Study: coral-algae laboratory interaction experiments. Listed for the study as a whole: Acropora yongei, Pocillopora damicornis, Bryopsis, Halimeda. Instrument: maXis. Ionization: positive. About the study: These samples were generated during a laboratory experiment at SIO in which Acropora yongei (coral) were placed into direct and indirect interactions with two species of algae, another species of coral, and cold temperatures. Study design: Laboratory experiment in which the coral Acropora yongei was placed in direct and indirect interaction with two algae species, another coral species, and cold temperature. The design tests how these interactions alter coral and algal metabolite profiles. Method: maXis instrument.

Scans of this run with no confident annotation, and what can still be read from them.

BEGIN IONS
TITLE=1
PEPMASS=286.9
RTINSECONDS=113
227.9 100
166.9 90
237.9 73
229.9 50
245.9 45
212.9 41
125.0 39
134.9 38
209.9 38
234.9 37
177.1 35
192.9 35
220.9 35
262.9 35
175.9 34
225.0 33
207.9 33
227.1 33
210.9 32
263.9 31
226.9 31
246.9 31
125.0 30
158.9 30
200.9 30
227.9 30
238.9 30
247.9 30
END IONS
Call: Reads as inorganic or metal-containing ion. Estimated probability 0.65.

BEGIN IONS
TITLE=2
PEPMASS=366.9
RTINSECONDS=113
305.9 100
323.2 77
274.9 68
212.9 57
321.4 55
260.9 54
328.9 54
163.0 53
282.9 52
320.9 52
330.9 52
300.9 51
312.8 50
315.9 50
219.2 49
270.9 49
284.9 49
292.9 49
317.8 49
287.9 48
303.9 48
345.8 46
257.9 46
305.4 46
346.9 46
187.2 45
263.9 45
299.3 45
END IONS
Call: Reads as inorganic or metal-containing ion. Estimated probability 0.65.

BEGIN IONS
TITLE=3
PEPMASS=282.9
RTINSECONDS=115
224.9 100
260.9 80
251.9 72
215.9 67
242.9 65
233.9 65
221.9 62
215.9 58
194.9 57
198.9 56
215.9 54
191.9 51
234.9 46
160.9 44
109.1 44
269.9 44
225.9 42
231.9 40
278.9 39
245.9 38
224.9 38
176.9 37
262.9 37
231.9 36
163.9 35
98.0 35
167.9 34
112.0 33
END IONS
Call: Reads as inorganic or metal-containing ion. Estimated probability 0.65.

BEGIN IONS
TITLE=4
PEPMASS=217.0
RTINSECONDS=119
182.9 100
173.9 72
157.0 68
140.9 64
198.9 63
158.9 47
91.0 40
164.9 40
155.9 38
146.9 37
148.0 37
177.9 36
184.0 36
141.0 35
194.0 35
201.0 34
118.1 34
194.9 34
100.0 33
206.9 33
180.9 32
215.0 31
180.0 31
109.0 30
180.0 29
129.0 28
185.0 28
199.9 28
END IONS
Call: Reads as inorganic or metal-containing ion. Estimated probability 0.65.

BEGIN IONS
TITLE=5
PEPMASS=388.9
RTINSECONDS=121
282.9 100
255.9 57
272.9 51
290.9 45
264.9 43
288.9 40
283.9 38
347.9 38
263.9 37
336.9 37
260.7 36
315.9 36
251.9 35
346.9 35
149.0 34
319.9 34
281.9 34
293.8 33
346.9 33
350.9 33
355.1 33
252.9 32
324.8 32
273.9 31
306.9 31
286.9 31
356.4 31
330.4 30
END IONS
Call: Reads as inorganic or metal-containing ion. Estimated probability 0.65.

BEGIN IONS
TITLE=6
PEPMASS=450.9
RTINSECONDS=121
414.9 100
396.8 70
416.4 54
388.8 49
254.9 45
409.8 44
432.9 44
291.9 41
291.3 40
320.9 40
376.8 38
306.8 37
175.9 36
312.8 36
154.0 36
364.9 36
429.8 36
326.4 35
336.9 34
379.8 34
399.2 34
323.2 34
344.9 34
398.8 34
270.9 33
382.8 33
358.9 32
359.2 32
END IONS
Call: Reads as inorganic or metal-containing ion. Estimated probability 0.65.

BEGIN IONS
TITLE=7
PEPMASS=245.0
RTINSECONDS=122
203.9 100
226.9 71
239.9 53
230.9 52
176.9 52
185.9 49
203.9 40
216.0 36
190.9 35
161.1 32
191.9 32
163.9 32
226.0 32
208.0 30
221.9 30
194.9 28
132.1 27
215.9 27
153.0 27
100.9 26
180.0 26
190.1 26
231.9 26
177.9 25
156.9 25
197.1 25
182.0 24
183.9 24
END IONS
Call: Reads as inorganic or metal-containing ion. Estimated probability 0.65.

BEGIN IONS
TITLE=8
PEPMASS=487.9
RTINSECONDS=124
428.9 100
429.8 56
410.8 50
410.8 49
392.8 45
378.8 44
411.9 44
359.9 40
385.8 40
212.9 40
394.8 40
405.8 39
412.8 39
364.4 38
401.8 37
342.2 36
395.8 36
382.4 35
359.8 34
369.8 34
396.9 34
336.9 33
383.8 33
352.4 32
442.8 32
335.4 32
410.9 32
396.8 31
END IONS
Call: Reads as inorganic or metal-containing ion. Estimated probability 0.65.

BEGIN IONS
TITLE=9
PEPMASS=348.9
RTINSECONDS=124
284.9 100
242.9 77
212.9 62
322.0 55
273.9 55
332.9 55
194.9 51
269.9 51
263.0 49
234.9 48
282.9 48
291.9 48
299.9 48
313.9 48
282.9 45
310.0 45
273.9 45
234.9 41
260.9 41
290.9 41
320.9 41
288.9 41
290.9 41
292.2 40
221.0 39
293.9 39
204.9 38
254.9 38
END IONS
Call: Reads as inorganic or metal-containing ion. Estimated probability 0.65.

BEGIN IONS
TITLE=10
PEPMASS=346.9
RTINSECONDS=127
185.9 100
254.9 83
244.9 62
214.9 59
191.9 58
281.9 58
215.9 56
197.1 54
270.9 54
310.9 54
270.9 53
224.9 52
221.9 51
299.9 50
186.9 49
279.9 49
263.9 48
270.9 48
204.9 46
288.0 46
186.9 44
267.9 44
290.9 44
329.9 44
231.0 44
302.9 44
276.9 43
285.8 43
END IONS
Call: Reads as inorganic or metal-containing ion. Estimated probability 0.65.

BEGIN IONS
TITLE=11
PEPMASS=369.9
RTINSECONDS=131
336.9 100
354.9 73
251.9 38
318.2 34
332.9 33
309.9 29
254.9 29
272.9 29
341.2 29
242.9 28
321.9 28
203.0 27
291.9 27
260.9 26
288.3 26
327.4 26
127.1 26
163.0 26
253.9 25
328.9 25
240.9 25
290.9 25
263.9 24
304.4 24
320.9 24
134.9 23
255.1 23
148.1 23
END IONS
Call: Reads as inorganic or metal-containing ion. Estimated probability 0.65.

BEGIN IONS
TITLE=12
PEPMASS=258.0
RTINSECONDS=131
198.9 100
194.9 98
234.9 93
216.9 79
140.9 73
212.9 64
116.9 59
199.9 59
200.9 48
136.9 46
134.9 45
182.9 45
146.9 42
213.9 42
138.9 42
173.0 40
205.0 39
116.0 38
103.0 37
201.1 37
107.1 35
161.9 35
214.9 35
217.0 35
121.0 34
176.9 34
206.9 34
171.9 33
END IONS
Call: Reads as inorganic or metal-containing ion. Estimated probability 0.65.

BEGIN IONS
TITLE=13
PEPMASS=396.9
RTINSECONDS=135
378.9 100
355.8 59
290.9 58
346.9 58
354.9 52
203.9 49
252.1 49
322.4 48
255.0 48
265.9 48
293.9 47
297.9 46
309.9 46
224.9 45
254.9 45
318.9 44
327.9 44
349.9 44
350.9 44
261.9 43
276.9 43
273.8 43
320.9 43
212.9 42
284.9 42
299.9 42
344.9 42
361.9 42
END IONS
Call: Reads as inorganic or metal-containing ion. Estimated probability 0.65.

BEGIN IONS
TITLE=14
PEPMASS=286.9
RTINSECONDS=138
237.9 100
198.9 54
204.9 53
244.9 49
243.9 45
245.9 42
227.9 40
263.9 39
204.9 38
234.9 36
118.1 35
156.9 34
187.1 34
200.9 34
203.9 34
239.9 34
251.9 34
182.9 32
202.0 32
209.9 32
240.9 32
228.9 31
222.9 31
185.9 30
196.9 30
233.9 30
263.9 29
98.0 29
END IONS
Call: Reads as inorganic or metal-containing ion. Estimated probability 0.65.

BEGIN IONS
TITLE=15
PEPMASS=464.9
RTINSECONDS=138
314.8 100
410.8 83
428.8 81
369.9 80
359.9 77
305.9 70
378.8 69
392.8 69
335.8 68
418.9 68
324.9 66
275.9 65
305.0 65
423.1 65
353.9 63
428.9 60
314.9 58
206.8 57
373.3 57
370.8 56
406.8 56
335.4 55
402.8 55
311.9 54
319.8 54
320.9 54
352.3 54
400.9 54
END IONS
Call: Reads as inorganic or metal-containing ion. Estimated probability 0.65.

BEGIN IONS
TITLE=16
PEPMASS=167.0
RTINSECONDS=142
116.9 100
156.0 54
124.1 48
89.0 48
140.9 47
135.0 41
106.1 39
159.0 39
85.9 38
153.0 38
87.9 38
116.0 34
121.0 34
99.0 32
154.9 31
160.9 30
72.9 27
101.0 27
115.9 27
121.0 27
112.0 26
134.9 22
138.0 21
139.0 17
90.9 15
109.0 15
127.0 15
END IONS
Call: Reads as inorganic or metal-containing ion. Estimated probability 0.65.

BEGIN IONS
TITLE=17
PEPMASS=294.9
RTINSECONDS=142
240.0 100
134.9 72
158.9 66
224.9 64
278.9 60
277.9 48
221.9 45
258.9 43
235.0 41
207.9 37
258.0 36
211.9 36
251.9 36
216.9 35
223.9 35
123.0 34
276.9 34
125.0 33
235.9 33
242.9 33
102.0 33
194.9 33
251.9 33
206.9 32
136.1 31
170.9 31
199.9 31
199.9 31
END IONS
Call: Reads as inorganic or metal-containing ion. Estimated probability 0.65.

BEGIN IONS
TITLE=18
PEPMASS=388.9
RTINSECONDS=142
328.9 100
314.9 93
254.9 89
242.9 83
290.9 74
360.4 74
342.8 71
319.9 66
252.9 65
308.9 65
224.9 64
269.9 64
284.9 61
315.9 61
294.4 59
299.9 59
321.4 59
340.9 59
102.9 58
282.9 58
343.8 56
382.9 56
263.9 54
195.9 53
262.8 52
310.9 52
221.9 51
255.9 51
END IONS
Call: Reads as inorganic or metal-containing ion. Estimated probability 0.65.

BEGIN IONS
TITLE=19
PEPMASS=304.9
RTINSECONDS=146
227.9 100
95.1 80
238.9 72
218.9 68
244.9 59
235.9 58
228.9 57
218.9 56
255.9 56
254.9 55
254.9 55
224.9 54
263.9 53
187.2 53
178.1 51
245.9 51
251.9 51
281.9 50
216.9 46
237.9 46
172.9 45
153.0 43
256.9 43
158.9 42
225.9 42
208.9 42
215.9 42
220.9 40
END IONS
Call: Reads as inorganic or metal-containing ion. Estimated probability 0.65.
